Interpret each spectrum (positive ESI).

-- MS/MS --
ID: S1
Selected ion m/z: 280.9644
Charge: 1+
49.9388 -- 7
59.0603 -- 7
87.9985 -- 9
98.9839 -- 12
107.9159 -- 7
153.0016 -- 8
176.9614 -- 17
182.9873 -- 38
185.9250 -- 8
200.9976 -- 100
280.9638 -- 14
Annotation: Losses from the precursor: HPO3 to 200.9976, H3PO4 to 182.9873. Fragments with one fitting formula: 59.0603 C2H7N2+. Formula candidates: C6H11KO6PS+ 0.10. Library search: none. RT 12.9 min. CE 35.

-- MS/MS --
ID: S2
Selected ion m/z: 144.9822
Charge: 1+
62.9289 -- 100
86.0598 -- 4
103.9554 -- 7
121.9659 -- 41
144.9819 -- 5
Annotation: Likely inorganic or metal-containing ion. RT 12.9 min. CE 35.

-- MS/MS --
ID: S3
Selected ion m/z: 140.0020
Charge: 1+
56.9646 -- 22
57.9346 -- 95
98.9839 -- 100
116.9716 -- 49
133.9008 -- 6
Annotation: Likely inorganic or metal-containing ion. RT 13.0 min. CE 35.

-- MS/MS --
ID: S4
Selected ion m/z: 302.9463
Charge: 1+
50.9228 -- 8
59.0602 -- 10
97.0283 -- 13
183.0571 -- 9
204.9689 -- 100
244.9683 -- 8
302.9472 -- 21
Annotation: Probably not a sample metabolite as such: salt cluster ion, C3H7O10PNa3+. This scan alone may not settle the call. RT 13.0 min. CE 35.

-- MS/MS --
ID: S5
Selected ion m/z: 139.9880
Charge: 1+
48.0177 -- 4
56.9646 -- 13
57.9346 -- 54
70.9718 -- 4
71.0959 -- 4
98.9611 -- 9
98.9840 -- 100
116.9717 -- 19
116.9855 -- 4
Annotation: Likely inorganic or metal-containing ion. The spectrum may be mixed. RT 12.9 min. CE 35.

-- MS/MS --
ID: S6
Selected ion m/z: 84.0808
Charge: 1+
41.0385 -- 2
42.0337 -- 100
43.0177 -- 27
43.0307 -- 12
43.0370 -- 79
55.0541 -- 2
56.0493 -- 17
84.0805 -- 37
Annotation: Best ion formula, uncertain: C5H10N+. RT 12.9 min. CE 35.

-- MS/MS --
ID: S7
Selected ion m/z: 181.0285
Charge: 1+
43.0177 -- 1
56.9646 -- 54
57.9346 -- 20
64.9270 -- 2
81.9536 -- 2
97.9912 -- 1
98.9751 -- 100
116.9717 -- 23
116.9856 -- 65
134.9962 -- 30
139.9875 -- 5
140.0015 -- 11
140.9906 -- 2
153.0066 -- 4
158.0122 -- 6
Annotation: Likely inorganic or metal-containing ion. RT 12.9 min. CE 35.

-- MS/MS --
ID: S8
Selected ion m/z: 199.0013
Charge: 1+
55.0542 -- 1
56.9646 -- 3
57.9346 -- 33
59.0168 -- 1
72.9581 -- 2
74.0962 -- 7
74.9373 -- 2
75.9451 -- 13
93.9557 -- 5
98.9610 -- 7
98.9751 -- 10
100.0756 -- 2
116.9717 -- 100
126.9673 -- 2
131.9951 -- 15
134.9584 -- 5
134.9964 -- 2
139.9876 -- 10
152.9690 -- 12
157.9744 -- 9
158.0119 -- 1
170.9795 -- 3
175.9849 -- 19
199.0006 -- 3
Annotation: Likely inorganic or metal-containing ion. RT 13.0 min. CE 35.

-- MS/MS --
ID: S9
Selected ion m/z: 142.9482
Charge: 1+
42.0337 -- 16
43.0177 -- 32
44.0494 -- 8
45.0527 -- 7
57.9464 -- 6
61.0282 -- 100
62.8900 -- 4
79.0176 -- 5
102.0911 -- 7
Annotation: No confident formula. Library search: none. RT 13.0 min. CE 35.

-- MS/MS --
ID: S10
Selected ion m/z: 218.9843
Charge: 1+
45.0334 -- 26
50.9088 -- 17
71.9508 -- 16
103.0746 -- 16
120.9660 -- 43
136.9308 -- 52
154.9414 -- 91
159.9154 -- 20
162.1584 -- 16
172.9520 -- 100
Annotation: Likely inorganic or metal-containing ion. RT 12.9 min. CE 35.

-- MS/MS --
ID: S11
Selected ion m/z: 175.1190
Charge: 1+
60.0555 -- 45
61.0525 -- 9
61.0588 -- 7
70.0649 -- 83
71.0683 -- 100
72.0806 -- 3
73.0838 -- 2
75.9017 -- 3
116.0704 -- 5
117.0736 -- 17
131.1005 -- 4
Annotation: Ion formula C6H15N4O2+; adduct and structure open. RT 12.9 min. CE 35.
Assigned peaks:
- 70.0649 C4H8N+
- 116.0704 C5H10NO2+ (loss of CH5N3)

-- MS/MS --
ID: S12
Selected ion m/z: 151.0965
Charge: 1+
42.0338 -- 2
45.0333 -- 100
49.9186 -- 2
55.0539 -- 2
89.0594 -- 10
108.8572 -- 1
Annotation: Tentatively Triethylene glycol, OCCOCCOCCO (C6H14O4, [M+H]+). Class: Organooxygen compounds. RT 12.9 min. CE 35.
Assigned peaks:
- 45.0333 C2H5O+
- 89.0594 C4H9O2+ (loss of C2H6O2)
Candidates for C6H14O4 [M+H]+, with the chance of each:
- Triethylene glycol, OCCOCCOCCO (0.54)
- other (0.46)

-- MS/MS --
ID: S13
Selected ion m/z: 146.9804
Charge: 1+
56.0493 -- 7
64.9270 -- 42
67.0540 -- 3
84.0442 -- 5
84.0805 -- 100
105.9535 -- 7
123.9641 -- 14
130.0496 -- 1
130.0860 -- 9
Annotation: Likely inorganic or metal-containing ion. This scan alone may not settle the call. The spectrum may be mixed. RT 12.9 min. CE 35.

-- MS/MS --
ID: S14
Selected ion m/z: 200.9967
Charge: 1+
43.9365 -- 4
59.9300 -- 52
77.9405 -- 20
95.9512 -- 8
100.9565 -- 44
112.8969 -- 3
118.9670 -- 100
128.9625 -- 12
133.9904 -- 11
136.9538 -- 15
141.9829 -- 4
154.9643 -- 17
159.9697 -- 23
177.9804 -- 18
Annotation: Likely inorganic or metal-containing ion. RT 13.0 min. CE 35.

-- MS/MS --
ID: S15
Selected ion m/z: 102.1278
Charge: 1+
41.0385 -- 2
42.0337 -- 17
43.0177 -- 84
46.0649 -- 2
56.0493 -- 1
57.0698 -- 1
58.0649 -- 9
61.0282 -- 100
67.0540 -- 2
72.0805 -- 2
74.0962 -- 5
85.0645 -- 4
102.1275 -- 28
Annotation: Ion formula C6H16N+; adduct and structure open. Possibly formed in the source. Some main peaks are unassigned, so the spectrum may be mixed. RT 13.0 min. CE 35.

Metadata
Organism: Homo sapiens
Instrument: Thermo Orbitrap Fusion Lumos Tribrid
Health: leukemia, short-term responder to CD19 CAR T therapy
Treatment: rapamycin (mTOR inhibitor)
Method: HILIC positive mode
Material: CAR-T cells
Sample: outcome: Short term responders
Title: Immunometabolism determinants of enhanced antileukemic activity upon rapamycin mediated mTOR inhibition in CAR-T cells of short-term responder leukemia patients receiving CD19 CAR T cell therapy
